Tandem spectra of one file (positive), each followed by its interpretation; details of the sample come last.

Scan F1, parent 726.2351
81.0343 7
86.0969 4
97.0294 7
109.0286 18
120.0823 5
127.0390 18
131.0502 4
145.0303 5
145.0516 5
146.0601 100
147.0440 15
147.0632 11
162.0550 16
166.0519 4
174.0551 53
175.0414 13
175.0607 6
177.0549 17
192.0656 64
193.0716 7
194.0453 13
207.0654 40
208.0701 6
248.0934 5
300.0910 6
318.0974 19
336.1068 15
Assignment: By mass alone: 97.0294 C5H5O2+, 81.0343 C5H5O+. Ranked ion formulas (unconfirmed): C43H36NO10+, score 0.24. RT = 2.8 min

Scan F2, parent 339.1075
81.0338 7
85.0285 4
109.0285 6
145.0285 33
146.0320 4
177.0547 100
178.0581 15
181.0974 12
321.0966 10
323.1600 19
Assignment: [M+H-H2O]+ of C16H20O9; a weak lead is HY-N2723, COc1cc(C=CC(=O)OCC2OC(O)C(O)C(O)C2O)ccc1O or something close to it. Likely class: Cinnamic acids and derivatives. Confidence 0.50. RT = 2.8 min.
Peaks:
- m/z 81.0338 C5H5O+
- m/z 85.0285 C4H5O2+
- m/z 109.0285 C6H5O2+
- m/z 145.0285 C9H5O2+
- m/z 177.0547 C10H9O3+
- m/z 321.0966 C16H17O7+ (H2O lost)
Ranked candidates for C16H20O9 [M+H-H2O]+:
- HY-N2723, COc1cc(C=CC(=O)OCC2OC(O)C(O)C(O)C2O)ccc1O, p=0.19
- Feruloyl Hexoside, COc1cc(C=CC(=O)OC2OC(CO)C(O)C(O)C2O)ccc1O, p=0.14
- none of these, p=0.67

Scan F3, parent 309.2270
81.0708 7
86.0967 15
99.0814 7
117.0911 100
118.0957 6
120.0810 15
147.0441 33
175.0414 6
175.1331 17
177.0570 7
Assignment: By mass alone: 120.0810 C8H10N+, 99.0814 C6H11O+, 86.0967 C5H12N+, 81.0708 C6H9+. RT = 2.8 min

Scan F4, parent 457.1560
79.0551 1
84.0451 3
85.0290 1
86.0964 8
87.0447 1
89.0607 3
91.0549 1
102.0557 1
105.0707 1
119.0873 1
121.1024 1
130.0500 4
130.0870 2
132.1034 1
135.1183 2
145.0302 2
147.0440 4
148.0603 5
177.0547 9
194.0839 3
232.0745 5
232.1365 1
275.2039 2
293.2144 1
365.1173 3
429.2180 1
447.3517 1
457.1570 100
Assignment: By mass alone: 130.0870 C6H12NO2+, 130.0500 C5H8NO3+, 105.0707 C8H9+, 102.0557 C4H8NO2+, 91.0549 C7H7+, 89.0607 C4H9O2+, 87.0447 C4H7O2+, 86.0964 C5H12N+, 85.0290 C4H5O2+, 84.0451 C4H6NO+, 79.0551 C6H7+. Commonly read as 89.0607 (polyethylene glycol unit), 86.0964 (leucine or isoleucine immonium), 84.0451 (glutamate or glutamine fragment), though other structures fit. RT = 2.8 min

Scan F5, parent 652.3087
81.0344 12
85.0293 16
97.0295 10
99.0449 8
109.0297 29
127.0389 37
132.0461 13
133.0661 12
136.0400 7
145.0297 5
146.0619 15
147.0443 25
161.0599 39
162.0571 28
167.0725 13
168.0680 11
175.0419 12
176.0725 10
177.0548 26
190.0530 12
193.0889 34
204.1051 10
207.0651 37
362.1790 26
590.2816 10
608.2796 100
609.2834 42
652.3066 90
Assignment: By mass alone: 99.0449 C5H7O2+, 85.0293 C4H5O2+, 81.0344 C5H5O+. RT = 2.9 min

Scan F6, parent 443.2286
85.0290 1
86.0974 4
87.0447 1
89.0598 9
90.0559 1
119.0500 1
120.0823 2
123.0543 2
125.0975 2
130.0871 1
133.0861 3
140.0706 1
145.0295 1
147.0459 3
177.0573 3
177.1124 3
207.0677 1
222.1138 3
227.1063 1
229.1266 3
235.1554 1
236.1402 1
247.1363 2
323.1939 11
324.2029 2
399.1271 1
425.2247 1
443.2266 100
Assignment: By mass alone: 130.0871 C6H12NO2+, 90.0559 C3H8NO2+, 89.0598 C4H9O2+, 87.0447 C4H7O2+, 86.0974 C5H12N+, 85.0290 C4H5O2+. Commonly read as 89.0598 (polyethylene glycol unit), 86.0974 (leucine or isoleucine immonium), though other structures fit. RT = 2.9 min

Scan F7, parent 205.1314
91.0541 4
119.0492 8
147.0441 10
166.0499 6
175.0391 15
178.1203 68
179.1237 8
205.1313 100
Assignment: Tentative composition C10H18N2NaO+. Confidence 0.64. RT = 2.9 min.
Peaks:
- m/z 91.0541 C7H7+
- m/z 178.1203 C9H17NNaO+ (HCN lost)
- m/z 205.1313 C10H18N2NaO+ (precursor)

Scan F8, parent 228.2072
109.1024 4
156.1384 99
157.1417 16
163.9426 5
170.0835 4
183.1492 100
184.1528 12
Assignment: Tentative composition C12H26N3O+. A better scan would help confirm this. Confidence 0.84. RT = 2.9 min.
Peaks:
- m/z 156.1384 C9H18NO+ (C3H8N2 lost)
- m/z 183.1492 C10H19N2O+ (C2H7N lost)

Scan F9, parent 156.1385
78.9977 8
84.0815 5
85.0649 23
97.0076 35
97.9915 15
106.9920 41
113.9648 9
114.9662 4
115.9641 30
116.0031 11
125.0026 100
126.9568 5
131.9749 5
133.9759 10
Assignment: Ion formula C9H18NO+; adduct and structure open. May be an in-source fragment. Some main peaks are unassigned, so the spectrum may be mixed. RT = 2.9 min

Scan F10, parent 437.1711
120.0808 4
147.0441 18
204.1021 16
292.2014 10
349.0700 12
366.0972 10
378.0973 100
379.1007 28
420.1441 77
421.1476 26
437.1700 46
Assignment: Mass differences fit NH3 to 420.1441, C3H9N to 378.0973. Ranked ion formulas (unconfirmed): C24H25N2O6+, score 0.83; C22H27ClN4NaO2+, score 0.15. If C24H25N2O6+: fragment formulas: 420.1441 C24H22NO6+, 378.0973 C21H16NO6+, 366.0972 C20H16NO6+, 349.0700 C20H13O6+, 204.1021 C12H14NO2+, 147.0441 C9H7O2+, 120.0808 C8H10N+. RT = 2.9 min

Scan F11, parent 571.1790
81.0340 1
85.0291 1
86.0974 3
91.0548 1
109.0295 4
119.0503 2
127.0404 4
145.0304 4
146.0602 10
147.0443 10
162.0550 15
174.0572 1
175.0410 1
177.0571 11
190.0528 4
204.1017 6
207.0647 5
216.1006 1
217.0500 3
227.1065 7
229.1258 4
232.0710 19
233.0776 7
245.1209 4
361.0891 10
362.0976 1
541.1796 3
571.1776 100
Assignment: By mass alone: 91.0548 C7H7+, 86.0974 C5H12N+, 85.0291 C4H5O2+, 81.0340 C5H5O+. Commonly read as 86.0974 (leucine or isoleucine immonium), though other structures fit. RT = 2.9 min

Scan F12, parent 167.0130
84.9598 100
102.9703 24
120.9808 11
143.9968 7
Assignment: Reads as inorganic or metal-containing ion. Confidence 0.80. RT = 2.9 min

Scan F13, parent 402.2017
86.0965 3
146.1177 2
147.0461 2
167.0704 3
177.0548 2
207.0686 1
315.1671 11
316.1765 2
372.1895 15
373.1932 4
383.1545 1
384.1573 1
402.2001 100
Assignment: C19H29N3NaO5+; most likely C19H29N3O5 as [M+Na]+. No structure assigned. This ion alone may not settle the call. Confidence 0.89. RT = 2.9 min.
Peaks:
- m/z 86.0965 C5H12N+
- m/z 146.1177 C7H16NO2+
- m/z 167.0704 C9H11O3+
- m/z 177.0548 C10H9O3+
- m/z 315.1671 C16H24N2NaO3+ (C3H5NO2 lost)
- m/z 372.1895 C18H27N3NaO4+ (CH2O lost)
- m/z 402.2001 C19H29N3NaO5+ (precursor)

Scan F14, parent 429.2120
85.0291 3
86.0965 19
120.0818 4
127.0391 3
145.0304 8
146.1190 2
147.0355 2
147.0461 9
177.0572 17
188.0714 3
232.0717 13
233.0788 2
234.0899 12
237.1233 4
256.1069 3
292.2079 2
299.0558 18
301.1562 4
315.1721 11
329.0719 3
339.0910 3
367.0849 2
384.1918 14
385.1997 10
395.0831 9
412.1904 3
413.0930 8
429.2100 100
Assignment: Mass differences fit CH3NO to 384.1918. By mass alone: 120.0818 C8H10N+, 86.0965 C5H12N+, 85.0291 C4H5O2+. Commonly read as 120.0818 (phenylalanine immonium), 86.0965 (leucine or isoleucine immonium), though other structures fit. RT = 2.9 min

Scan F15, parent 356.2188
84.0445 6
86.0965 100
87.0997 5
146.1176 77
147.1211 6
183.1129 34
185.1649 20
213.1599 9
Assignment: Tentative composition C17H30N3O5+. Confidence 0.61. RT = 2.9 min.
Peaks:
- m/z 84.0445 C4H6NO+
- m/z 86.0965 C5H12N+
- m/z 146.1176 C7H16NO2+
- m/z 183.1129 C9H15N2O2+
- m/z 185.1649 C10H21N2O+
- m/z 213.1599 C11H21N2O2+
Ranked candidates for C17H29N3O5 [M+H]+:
- CCC(C)C(NC(=O)C(NC(=O)C1CCC(=O)N1)C(C)C)C(=O)OC (in silico), p=0.06
- COC(=O)C(CC(C)C)NC(=O)C(NC(=O)C1CCC(=O)N1)C(C)C (in silico), p=0.04
- none of these, p=0.90

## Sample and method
Species: Zea mays with Bacillus subtilis
Mass spectrometer: Q-Exactive
Preparation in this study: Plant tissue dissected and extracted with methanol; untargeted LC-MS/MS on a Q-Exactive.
Treatment: Bacillus subtilis inoculation
Material: corn plant tissue
Extract: methanol
Title: Corn-Bacillus Interaction V
